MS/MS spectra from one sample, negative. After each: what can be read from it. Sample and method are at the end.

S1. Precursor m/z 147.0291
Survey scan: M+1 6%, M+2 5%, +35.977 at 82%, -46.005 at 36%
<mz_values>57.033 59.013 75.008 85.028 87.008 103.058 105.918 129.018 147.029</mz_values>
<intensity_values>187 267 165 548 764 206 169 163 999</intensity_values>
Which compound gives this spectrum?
Losses from the precursor: H2O to 129.018, C2H4O2 to 87.008. tR 598 s. Energy setting: 35.

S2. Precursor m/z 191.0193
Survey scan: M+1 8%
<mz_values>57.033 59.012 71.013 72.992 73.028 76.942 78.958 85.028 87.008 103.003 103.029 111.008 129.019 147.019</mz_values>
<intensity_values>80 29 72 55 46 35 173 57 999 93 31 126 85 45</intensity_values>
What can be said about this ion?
Tentatively Citric acid, O=C(O)CC(O)(CC(=O)O)C(=O)O (C6H8O7, [M-H]-). tR 585 s. Energy setting: 35.

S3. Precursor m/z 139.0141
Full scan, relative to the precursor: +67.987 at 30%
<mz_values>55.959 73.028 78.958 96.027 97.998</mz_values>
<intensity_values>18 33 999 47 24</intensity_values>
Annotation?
Likely inorganic or metal-containing ion. (p = 0.80). tR 598 s. Energy setting: 35.

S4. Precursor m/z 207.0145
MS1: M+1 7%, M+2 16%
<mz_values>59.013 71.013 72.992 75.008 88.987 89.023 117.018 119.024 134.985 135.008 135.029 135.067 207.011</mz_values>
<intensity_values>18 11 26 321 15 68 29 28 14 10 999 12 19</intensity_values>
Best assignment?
Ion formula probably C6H7O8-. This scan alone may not settle the call. tR 605 s. Energy setting: 35.

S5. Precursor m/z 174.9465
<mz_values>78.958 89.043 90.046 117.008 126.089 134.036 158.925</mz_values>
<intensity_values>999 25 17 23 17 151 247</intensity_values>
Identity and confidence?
Likely inorganic or metal-containing ion. This scan alone may not settle the call. (p = 0.78). tR 602 s. Energy setting: 35.

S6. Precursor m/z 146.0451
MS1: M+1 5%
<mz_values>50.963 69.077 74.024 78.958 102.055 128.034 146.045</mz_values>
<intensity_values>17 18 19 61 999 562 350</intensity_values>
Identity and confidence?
Losses from the precursor: H2O to 128.034, CO2 to 102.055. tR 608 s. Energy setting: 35.

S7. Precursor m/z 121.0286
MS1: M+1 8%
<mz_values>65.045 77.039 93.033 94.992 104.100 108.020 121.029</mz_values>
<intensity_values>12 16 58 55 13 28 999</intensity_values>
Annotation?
Losses from the precursor: CO to 93.033, CO2 to 77.039. Fragments with one fitting formula: 108.020 C4H2N3O-. tR 584 s. Energy setting: 35.

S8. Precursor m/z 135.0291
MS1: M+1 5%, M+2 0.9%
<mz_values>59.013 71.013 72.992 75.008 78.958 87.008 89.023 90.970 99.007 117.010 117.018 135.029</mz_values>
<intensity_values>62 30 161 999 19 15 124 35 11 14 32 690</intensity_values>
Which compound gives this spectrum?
Losses from the precursor: CH2O2 to 89.023, C2H4O2 to 75.008. tR 605 s. Energy setting: 35.

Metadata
Sample origin: Mus musculus
Mass spectrometer: Thermo Q Exactive Orbitrap
Preparation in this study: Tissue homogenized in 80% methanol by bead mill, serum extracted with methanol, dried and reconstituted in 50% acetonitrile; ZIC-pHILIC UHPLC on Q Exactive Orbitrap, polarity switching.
Sample metadata: time: embryonic day 10; treatment: 13C-glucose infusion of dam for 3 hours; health: diabetic pregnancy (hyperglycemic); genotype: Akita diabetic dam; material: fetal heart
Dataset: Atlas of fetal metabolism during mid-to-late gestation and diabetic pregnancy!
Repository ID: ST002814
